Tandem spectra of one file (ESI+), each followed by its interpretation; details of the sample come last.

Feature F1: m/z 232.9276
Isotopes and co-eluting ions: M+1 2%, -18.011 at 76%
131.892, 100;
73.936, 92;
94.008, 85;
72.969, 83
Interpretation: Reads as inorganic or metal-containing ion. Observed at 13.6 min. Energy setting: 35.

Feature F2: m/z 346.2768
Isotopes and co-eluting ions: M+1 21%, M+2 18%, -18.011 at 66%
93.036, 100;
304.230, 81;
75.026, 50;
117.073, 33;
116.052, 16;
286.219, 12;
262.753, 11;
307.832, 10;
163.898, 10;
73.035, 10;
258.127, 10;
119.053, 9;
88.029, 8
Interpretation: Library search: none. Ranked ion formulas (unconfirmed): C19H40NO2S+ (69% of fragment height). The first would be C19H39NO2S as [M+H]+. Under C19H40NO2S+: main product ions: 304.230 C16H34NO2S+, 286.219 C16H32NOS+, 119.053 C5H11OS+, 117.073 C6H13S+, 116.052 C5H10NS+, 93.036 C3H9OS+, 75.026 C3H7S+. Mass differences fit C3H6 to 304.230. Observed at 13.6 min. Energy setting: 35.

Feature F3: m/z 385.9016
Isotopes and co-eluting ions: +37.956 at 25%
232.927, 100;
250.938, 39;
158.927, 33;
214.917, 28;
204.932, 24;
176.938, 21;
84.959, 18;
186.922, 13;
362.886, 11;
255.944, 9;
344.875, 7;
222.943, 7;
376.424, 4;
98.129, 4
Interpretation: Reads as inorganic or metal-containing ion. Observed at 13.7 min. Energy setting: 35.

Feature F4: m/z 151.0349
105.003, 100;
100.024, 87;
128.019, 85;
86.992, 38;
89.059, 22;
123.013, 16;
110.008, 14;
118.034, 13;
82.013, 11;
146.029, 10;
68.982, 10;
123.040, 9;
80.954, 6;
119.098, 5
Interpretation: Probably not a sample metabolite as such: magnesium adduct ion, MgC5H7N2O2+. The spectrum may be mixed. Observed at 13.6 min. Energy setting: 35.

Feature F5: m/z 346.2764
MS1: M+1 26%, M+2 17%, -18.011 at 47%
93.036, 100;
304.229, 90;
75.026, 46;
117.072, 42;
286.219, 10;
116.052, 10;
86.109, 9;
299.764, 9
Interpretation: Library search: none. Ranked ion formulas (unconfirmed): C19H40NO2S+ (93% of fragment height). The first would be C19H39NO2S as [M+H]+. Under C19H40NO2S+: fragments: 304.229 C16H34NO2S+, 286.219 C16H32NOS+, 117.072 C6H13S+, 116.052 C5H10NS+, 93.036 C3H9OS+, 75.026 C3H7S+. Mass differences fit C3H6 to 304.229. Observed at 13.6 min. Energy setting: 35.

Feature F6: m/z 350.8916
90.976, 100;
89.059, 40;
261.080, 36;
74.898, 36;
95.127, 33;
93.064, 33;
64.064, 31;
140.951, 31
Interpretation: Reads as inorganic or metal-containing ion. A better scan would help confirm this. Observed at 13.6 min. Energy setting: 35.

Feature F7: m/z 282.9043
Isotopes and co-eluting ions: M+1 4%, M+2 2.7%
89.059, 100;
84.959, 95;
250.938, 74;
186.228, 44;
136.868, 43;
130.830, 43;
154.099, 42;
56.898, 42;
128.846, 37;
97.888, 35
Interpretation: Reads as inorganic or metal-containing ion. Observed at 13.6 min. Energy setting: 35.

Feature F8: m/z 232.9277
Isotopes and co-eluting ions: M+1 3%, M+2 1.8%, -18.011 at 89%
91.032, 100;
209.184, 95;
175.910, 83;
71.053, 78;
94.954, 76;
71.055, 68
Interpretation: Tentative composition C4H3NaO6PS+. A better scan would help confirm this. Much of the strong signal is not assigned to this ion. Observed at 13.7 min. Energy setting: 35.

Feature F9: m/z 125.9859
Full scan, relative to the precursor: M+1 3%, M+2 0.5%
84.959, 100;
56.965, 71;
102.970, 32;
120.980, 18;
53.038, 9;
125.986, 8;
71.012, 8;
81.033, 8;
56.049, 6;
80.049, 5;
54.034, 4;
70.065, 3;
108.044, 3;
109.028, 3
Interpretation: Probably not a sample metabolite as such: calcium adduct ion, CaC3H4NO2+. Observed at 13.6 min. Energy setting: 35.

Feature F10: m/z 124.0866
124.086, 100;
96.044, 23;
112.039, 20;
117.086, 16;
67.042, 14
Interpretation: Composition C6H10N3+; not identified further. A better scan would help confirm this. The spectrum may be mixed. Observed at 13.6 min. Energy setting: 35.

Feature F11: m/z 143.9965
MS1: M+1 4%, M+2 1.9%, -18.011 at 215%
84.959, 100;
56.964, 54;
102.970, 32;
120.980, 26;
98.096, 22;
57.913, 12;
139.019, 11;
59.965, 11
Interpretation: Reads as inorganic or metal-containing ion. Observed at 13.6 min. Energy setting: 35.

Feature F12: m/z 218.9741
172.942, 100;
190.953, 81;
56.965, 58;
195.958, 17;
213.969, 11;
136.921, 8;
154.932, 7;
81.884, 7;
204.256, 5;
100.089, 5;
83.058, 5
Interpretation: Reads as inorganic or metal-containing ion. Observed at 13.6 min. Energy setting: 35.

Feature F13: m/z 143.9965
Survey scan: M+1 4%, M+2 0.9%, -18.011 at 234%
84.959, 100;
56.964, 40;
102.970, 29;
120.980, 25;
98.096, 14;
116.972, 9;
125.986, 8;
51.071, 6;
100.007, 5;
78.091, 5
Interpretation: Reads as inorganic or metal-containing ion. Observed at 13.7 min. Energy setting: 35.

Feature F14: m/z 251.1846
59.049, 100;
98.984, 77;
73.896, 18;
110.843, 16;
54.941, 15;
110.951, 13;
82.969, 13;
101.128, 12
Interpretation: Composition C12H27O5+; not identified further. A better scan would help confirm this. Much of the strong signal is not assigned to this ion. The spectrum may be mixed. Observed at 13.6 min. Energy setting: 35.

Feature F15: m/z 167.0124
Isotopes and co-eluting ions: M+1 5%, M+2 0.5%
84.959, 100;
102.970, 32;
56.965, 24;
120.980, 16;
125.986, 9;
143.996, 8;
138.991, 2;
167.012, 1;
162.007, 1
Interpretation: Reads as inorganic or metal-containing ion. Observed at 13.7 min. Energy setting: 35.

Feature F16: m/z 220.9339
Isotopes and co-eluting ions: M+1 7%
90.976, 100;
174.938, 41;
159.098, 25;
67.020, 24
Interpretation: Reads as inorganic or metal-containing ion. Observed at 13.6 min. Energy setting: 35.

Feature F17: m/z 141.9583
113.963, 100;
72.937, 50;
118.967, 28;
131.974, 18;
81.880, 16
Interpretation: Reads as inorganic or metal-containing ion. Observed at 13.6 min. Energy setting: 35.

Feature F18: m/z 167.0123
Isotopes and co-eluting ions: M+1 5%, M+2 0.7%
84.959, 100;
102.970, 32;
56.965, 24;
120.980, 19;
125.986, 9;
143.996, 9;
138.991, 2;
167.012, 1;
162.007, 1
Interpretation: Reads as inorganic or metal-containing ion. Observed at 13.6 min. Energy setting: 35.

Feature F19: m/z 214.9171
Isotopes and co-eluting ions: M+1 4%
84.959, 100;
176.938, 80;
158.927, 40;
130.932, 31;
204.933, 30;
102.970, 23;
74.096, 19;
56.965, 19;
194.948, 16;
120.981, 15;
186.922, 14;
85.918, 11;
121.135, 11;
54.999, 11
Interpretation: Reads as inorganic or metal-containing ion. Observed at 13.7 min. Energy setting: 35.

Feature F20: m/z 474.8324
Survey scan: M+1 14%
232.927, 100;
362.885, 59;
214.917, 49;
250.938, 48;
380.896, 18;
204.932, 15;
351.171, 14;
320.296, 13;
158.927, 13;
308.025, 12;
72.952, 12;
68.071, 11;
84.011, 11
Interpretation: Reads as inorganic or metal-containing ion. Observed at 13.7 min. Energy setting: 35.

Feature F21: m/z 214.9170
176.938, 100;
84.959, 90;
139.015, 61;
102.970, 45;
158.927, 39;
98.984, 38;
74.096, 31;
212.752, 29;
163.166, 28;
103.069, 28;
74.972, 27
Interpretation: Reads as inorganic or metal-containing ion. Observed at 13.6 min. Energy setting: 35.

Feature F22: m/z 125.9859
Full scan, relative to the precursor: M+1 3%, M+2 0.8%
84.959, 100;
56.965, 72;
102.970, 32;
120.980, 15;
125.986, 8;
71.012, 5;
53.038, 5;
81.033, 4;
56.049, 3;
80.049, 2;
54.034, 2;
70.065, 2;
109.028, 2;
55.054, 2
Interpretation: Probably not a sample metabolite as such: calcium adduct ion, CaC3H4NO2+. Observed at 13.7 min. Energy setting: 35.

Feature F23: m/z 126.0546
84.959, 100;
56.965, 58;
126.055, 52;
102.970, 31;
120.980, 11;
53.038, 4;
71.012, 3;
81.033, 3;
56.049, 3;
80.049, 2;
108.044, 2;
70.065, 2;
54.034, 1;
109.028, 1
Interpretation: Composition C6H8NO2+; not identified further. A better scan would help confirm this. Much of the strong signal is not assigned to this ion. The spectrum may be mixed. Observed at 13.7 min. Energy setting: 35.

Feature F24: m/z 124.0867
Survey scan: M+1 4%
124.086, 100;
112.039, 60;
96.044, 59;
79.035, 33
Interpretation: Tentative composition C6H10N3+. Observed at 13.7 min. Energy setting: 35.

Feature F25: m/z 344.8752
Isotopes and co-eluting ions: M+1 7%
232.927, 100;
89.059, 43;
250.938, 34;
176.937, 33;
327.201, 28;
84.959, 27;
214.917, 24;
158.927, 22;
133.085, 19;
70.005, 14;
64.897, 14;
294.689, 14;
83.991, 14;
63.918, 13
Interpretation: Reads as inorganic or metal-containing ion. Observed at 13.7 min. Energy setting: 35.

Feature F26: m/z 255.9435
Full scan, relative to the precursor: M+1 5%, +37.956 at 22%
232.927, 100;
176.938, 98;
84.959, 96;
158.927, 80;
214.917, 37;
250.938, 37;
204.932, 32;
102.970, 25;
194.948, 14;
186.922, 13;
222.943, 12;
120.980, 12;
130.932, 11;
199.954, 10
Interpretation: Reads as inorganic or metal-containing ion. Observed at 13.6 min. Energy setting: 35.

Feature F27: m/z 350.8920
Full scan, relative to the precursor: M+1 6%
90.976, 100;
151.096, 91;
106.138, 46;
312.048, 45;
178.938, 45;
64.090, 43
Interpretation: Reads as inorganic or metal-containing ion. A better scan would help confirm this. Observed at 13.6 min. Energy setting: 35.

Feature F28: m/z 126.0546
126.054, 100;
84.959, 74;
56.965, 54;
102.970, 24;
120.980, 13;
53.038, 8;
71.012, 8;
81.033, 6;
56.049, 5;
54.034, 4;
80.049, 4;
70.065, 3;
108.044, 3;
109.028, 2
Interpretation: Composition C6H8NO2+; not identified further. Much of the strong signal is not assigned to this ion. The spectrum may be mixed. Observed at 13.6 min. Energy setting: 35.

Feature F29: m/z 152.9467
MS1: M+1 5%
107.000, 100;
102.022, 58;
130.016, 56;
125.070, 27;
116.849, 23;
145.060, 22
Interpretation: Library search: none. No confident formula. Observed at 13.6 min. Energy setting: 35.

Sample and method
Source: Homo sapiens
Instrument: Obitrap ID-X Tribrid
Run details: method: HILIC, positive ESI, metabolomics; clinical group: deceased body donor; decomposition stage: Fresh; material: tibial bone; time: 2-10 days (fresh, pre-placement)
Title: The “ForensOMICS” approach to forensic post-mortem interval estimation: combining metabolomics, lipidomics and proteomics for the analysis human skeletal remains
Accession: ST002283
